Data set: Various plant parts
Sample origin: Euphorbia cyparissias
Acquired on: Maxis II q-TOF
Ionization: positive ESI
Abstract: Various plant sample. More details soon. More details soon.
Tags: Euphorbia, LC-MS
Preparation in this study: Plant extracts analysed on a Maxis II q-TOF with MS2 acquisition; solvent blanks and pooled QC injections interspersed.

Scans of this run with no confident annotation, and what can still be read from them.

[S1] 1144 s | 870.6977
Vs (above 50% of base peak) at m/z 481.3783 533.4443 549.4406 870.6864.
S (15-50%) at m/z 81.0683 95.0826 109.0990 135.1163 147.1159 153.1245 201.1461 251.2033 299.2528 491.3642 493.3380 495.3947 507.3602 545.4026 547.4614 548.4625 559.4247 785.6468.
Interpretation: Likely formula C50H95NO10 ([M+H]+, ion C50H96NO10+). This scan alone may not settle the call. Estimated probability 0.71.
Peaks:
  81.0683 C6H9+
  135.1163 C10H15+
  147.1159 C11H15+
  201.1461 C11H21O3+
  481.3783 C25H53O8+
  493.3380 C25H49O9+
  533.4443 C30H61O7+
  545.4026 C30H57O8+
  547.4614 C31H63O7+
  548.4625 C34H62NO4+
  549.4406 C30H61O8+
  559.4247 C31H59O8+
  785.6468 C46H89O9+ (C4H7NO lost)

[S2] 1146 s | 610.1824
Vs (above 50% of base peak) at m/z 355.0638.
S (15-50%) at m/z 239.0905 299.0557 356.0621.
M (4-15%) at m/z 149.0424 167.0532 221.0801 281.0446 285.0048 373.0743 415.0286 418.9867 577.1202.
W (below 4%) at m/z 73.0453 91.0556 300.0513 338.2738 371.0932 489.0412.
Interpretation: Likely siloxane background ion. Estimated probability 0.95.

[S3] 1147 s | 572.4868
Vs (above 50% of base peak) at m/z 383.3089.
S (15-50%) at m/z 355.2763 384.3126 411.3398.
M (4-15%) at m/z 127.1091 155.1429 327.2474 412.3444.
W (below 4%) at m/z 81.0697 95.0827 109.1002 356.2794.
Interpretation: Ion formula C33H66NO6+; adduct and structure open. This scan alone may not settle the call. Some main peaks are unassigned, so the spectrum may be mixed.

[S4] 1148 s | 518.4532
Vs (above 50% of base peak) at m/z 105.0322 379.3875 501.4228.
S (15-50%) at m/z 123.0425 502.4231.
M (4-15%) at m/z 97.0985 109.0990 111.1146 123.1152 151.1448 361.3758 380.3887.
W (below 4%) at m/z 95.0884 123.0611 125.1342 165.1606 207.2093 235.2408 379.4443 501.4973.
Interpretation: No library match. Formula candidates: C28H60N3O5+ (score 0.12, explains 66%). Mass differences fit NH3 to 501.4228.

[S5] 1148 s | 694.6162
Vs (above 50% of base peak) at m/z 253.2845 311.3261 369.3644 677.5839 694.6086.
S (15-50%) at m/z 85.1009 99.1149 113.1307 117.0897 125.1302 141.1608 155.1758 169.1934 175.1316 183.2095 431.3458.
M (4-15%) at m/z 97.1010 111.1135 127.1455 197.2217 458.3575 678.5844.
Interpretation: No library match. Formula: undetermined. Mass differences fit NH3 to 677.5839. Small ions: 169.1934 C12H25+, 113.1307 C8H17+, 99.1149 C7H15+, 97.1010 C7H13+, 85.1009 C6H13+.

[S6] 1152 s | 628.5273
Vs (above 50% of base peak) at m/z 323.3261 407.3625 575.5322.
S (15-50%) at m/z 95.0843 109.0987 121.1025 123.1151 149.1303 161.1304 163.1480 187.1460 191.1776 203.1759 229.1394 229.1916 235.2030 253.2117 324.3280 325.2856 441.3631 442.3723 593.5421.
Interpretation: Ion formula probably C40H70NO4+. Estimated probability 0.54.
Peaks:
  95.0843 C7H11+
  123.1151 C9H15+
  149.1303 C11H17+
  161.1304 C12H17+
  163.1480 C12H19+
  187.1460 C14H19+
  191.1776 C14H23+
  235.2030 C16H27O+
  325.2856 C24H37+
  407.3625 C30H47+
  442.3723 C29H48NO2+

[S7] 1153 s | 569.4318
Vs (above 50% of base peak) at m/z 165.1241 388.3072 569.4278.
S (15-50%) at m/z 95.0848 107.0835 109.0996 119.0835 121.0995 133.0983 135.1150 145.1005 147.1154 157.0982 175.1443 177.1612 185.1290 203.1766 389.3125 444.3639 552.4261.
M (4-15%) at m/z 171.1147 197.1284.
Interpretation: Likely formula C40H56O2 ([M+H]+, ion C40H57O2+). Likely class: Prenol lipids. Estimated probability 0.80.
Peaks:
  95.0848 C7H11+
  107.0835 C8H11+
  109.0996 C8H13+
  119.0835 C9H11+
  135.1150 C10H15+
  145.1005 C11H13+
  147.1154 C11H15+
  171.1147 C13H15+
  203.1766 C15H23+
  569.4278 precursor
Ranked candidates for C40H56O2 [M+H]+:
  Zeaxanthin, CC(C=CC=C(C)C=CC1=C(C)CC(O)CC1(C)C)=CC=CC=C(C)C=CC=C(C)C=CC1=C(C)CC(O)CC1(C)C, p=26%
  Cryptoflavin, CC(C=CC=C(C)C=CC1=C(C)CC(O)CC1(C)C)=CC=CC=C(C)C=CC=C(C)C1C=C2C(C)(C)CCCC2(C)O1, p=7%
  CC(C=CC1=C(C)CCCC1(C)C)=CC=CC(C)=CCOC(=O)C=C(C)C=CC=C(C)C=CC1=C(C)CCCC1(C)C, p=5%
  CC(C=CC=C(C)C=CC1=C(C)C(=O)C(O)CC1(C)C)=CC=CC=C(C)C=CC=C(C)CCC1=C(C)CCCC1(C)C, p=4%
  5,8-Epoxy-5,8-dihydro-beta,beta-caroten-3-ol, CC(C=CC=C(C)C=CC1=C(C)CCCC1(C)C)=CC=CC=C(C)C=CC=C(C)C1C=C2C(C)(C)CC(O)CC2(C)O1, p=4%
  none of these, p=54%

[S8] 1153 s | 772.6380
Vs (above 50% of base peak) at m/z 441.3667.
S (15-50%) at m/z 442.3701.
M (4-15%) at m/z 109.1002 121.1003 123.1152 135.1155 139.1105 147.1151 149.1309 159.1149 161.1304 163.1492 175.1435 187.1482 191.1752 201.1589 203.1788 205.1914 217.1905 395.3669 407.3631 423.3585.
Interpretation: Ion formula probably C48H86NO6+. This scan alone may not settle the call. Estimated probability 0.65.
Peaks:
  109.1002 C8H13+
  123.1152 C9H15+
  135.1155 C10H15+
  139.1105 C9H15O+
  147.1151 C11H15+
  149.1309 C11H17+
  159.1149 C12H15+
  161.1304 C12H17+
  163.1492 C12H19+
  187.1482 C14H19+
  203.1788 C15H23+
  395.3669 C29H47+
  407.3631 C30H47+
  423.3585 C30H47O+
  441.3667 C30H49O2+

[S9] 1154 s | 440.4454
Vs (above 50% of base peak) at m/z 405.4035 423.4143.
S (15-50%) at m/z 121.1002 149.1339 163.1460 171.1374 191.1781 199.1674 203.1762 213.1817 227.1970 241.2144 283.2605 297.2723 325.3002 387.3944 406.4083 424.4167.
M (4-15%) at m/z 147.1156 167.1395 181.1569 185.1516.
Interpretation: Likely the lipid FA 28:1 (C28H54O2, [M+NH4]+). Estimated probability 0.81.
Peaks:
  147.1156 C11H15+
  149.1339 C11H17+
  163.1460 C12H19+
  171.1374 C10H19O2+
  181.1569 C12H21O+
  185.1516 C11H21O2+
  191.1781 C14H23+
  199.1674 C12H23O2+
  241.2144 C15H29O2+
  283.2605 C18H35O2+
  387.3944 C28H51+ (2 H2O + NH3 lost)
  405.4035 C28H53O+ (H2O + NH3 lost)
  423.4143 C28H55O2+ (NH3 lost)

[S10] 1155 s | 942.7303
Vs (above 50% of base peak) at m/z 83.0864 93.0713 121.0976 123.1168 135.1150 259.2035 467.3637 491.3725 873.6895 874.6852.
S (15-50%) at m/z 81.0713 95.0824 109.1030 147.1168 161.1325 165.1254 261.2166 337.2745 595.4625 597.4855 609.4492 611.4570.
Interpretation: Ion formula probably C57H98NO9+. The selected precursor is its M+2 isotope peak. Estimated probability 0.57.

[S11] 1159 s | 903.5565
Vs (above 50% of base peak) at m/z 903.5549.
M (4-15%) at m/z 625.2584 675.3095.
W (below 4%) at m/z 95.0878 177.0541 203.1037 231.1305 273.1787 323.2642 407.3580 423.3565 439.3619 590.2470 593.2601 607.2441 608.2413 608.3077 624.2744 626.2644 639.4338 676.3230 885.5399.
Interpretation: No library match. Formula: undetermined. Mass differences fit H2O to 885.5399.

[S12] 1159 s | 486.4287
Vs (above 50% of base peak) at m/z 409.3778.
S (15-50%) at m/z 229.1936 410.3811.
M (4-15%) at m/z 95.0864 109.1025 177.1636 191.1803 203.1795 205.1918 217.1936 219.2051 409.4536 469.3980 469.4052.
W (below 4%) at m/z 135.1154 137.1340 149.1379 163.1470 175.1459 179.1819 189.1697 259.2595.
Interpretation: Likely formula C32H52O2 ([M+NH4]+, ion C32H56NO2+). Estimated probability 0.90.
Peaks:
  95.0864 C7H11+
  109.1025 C8H13+
  177.1636 C13H21+
  191.1803 C14H23+
  203.1795 C15H23+
  217.1936 C16H25+
  229.1936 C17H25+
  409.3778 C30H49+ (C2H7NO2 lost)
  469.3980 C32H53O2+ (NH3 lost)
  469.4052 C32H53O2+ (NH3 lost)
Ranked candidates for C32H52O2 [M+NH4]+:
  lupeol acetate, C=C(C)C1CCC2(C)CCC3(C)C(CCC4C5(C)CCC(OC(C)=O)C(C)(C)C5CCC43C)C12, p=18%
  taraxasterol acetate, C=C1CCC2(C)CCC3(C)C(CCC4C5(C)CCC(OC(C)=O)C(C)(C)C5CCC43C)C2C1C, p=12%
  Germanicol acetate, CC(=O)OC1CCC2(C)C(CCC3(C)C2CCC2C4=CC(C)(C)CCC4(C)CCC23C)C1(C)C, p=9%
  none of these, p=61%

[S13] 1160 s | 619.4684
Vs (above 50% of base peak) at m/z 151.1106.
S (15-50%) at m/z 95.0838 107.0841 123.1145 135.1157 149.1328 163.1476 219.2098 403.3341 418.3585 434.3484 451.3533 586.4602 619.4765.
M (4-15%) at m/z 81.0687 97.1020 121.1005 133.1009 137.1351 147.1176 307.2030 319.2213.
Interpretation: Ion formula probably C39H64NaO4+. Another ion of the same compound would help confirm this. Estimated probability 0.67.
Peaks:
  97.1020 C7H13+
  147.1176 C11H15+
  149.1328 C11H17+
  163.1476 C12H19+
  319.2213 C18H32NaO3+

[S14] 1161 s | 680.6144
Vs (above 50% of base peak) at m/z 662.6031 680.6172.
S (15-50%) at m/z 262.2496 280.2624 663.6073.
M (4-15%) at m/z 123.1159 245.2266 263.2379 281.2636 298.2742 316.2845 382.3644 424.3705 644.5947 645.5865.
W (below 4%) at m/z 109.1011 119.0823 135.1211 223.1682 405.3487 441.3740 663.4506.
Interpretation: Likely formula C42H81NO5 ([M+H]+, ion C42H82NO5+). This scan alone may not settle the call. Estimated probability 0.89.
Peaks:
  109.1011 C8H13+
  123.1159 C9H15+
  223.1682 C14H23O2+
  245.2266 C18H29+
  262.2496 C18H32N+
  263.2379 C18H31O+
  280.2624 C18H34NO+
  298.2742 C18H36NO2+
  316.2845 C18H38NO3+
  382.3644 C24H48NO2+
  644.5947 C42H78NO3+ (2 H2O lost)
  645.5865 C42H77O4+ (H2O + NH3 lost)
  662.6031 C42H80NO4+ (H2O lost)
  680.6172 precursor

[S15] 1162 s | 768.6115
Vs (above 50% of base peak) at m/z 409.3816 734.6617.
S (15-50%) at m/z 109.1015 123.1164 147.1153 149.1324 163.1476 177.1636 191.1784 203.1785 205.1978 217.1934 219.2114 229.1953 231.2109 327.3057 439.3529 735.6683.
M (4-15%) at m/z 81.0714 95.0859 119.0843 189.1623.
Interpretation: Ion formula probably C46H83NNaO6+. Another ion of the same compound would help confirm this. Estimated probability 0.87.
Peaks:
  81.0714 C6H9+
  95.0859 C7H11+
  109.1015 C8H13+
  123.1164 C9H15+
  149.1324 C11H17+
  163.1476 C12H19+
  177.1636 C13H21+
  219.2114 C16H27+
  229.1953 C17H25+
  231.2109 C17H27+
  327.3057 C24H39+

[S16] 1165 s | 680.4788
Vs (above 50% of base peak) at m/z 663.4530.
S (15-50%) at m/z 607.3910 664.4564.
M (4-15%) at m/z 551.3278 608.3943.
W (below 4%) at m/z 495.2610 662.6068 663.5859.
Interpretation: Tentatively Tris(2,4-di-tert-butylphenyl)phosphate, CC(C)(C)c1ccc(OP(=O)(Oc2ccc(C(C)(C)C)cc2C(C)(C)C)Oc2ccc(C(C)(C)C)cc2C(C)(C)C)c(C(C)(C)C)c1 (C42H63O4P, [M+NH4]+). This scan alone may not settle the call. Estimated probability 0.64.
Peaks:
  551.3278 C34H48O4P+
  607.3910 C38H56O4P+ (C4H11N lost)
  663.4530 C42H64O4P+ (NH3 lost)
Ranked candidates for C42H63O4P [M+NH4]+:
  Tris(2,4-di-tert-butylphenyl)phosphate, CC(C)(C)c1ccc(OP(=O)(Oc2ccc(C(C)(C)C)cc2C(C)(C)C)Oc2ccc(C(C)(C)C)cc2C(C)(C)C)c(C(C)(C)C)c1, p=64%
  none of these, p=36%

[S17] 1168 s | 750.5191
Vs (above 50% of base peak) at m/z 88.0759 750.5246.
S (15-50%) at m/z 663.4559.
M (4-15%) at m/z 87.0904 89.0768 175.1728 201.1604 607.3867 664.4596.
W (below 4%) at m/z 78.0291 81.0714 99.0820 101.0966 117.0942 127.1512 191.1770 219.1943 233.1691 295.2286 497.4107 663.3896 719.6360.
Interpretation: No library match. Formula: undetermined. Small ions: 88.0759 C4H10NO+, 87.0904 C4H11N2+.

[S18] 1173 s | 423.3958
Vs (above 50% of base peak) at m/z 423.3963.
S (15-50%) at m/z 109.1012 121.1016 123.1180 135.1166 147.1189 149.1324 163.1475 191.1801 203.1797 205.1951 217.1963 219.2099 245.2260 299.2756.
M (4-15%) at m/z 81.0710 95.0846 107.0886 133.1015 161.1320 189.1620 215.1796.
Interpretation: Ion formula probably C31H51+. Estimated probability 0.81.
Peaks:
  81.0710 C6H9+
  95.0846 C7H11+
  109.1012 C8H13+
  123.1180 C9H15+
  135.1166 C10H15+
  149.1324 C11H17+
  161.1320 C12H17+
  163.1475 C12H19+
  189.1620 C14H21+
  191.1801 C14H23+
  203.1797 C15H23+
  205.1951 C15H25+
  215.1796 C16H23+
  217.1963 C16H25+
  219.2099 C16H27+
  245.2260 C18H29+
  299.2756 C22H35+
  423.3963 precursor

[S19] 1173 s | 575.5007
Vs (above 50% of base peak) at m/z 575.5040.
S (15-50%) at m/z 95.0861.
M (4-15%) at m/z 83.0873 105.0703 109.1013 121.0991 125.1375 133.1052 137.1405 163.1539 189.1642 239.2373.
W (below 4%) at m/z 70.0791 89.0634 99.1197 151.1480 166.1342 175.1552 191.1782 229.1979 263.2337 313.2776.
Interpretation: Ion formula probably C37H67O4+. This scan alone may not settle the call. Estimated probability 0.81.
Peaks:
  95.0861 C7H11+
  105.0703 C8H9+
  109.1013 C8H13+
  151.1480 C11H19+
  189.1642 C14H21+
  191.1782 C14H23+
  239.2373 C16H31O+
  263.2337 C18H31O+
  575.5040 precursor

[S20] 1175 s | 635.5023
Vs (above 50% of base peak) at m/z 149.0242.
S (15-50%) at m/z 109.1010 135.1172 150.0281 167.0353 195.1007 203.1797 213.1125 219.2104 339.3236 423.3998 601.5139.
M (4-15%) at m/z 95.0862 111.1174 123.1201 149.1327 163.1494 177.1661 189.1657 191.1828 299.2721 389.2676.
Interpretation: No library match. Formula candidates: C34H71N2O6S+ (score 0.20, explains 92%). Mass differences fit H2S to 601.5139. Small ions: 163.1494 C12H19+, 149.1327 C11H17+, 135.1172 C10H15+, 111.1174 C8H15+, 95.0862 C7H11+.

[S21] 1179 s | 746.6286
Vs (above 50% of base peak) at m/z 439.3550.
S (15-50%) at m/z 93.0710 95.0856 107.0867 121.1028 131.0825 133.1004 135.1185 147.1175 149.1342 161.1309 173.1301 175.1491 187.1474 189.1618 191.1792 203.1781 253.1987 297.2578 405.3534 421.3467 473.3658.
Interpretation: Ion formula probably C46H84NO6+. Estimated probability 0.55.
Peaks:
  93.0710 C7H9+
  95.0856 C7H11+
  107.0867 C8H11+
  147.1175 C11H15+
  161.1309 C12H17+
  173.1301 C13H17+
  175.1491 C13H19+
  187.1474 C14H19+
  189.1618 C14H21+
  191.1792 C14H23+
  203.1781 C15H23+
  297.2578 C22H33+
  421.3467 C23H49O6+
  473.3658 C30H49O4+

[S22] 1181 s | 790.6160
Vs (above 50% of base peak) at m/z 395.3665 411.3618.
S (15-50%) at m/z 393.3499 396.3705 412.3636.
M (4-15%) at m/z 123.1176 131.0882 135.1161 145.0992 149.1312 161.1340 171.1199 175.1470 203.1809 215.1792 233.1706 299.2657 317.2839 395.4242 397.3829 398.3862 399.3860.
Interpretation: Ion formula probably C42H89KNO9+. Another ion of the same compound would help confirm this. Estimated probability 0.76.
Peaks:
  123.1176 C9H15+
  135.1161 C10H15+
  145.0992 C11H13+
  149.1312 C11H17+
  161.1340 C12H17+
  175.1470 C13H19+
  203.1809 C15H23+
  215.1792 C16H23+
  317.2839 C22H37O+
  395.3665 C29H47+
  395.4242 C27H55O+
  397.3829 C29H49+
  411.3618 C29H47O+
